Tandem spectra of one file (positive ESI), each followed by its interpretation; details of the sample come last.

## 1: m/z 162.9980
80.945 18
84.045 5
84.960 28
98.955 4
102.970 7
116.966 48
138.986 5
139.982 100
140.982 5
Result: Reads as inorganic or metal-containing ion. A better scan would help confirm this. Confidence 0.78. tR 99 s.

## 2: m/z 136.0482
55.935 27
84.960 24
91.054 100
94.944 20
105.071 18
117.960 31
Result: Best ion formula, uncertain: C4H7N3NaO+. Another ion of the same compound would help confirm this. tR 100 s.

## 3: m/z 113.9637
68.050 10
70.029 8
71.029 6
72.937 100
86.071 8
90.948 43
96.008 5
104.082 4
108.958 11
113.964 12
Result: Probably not a sample metabolite as such: iron adduct ion, FeC2H4NO+. Confidence 0.97. tR 101 s.
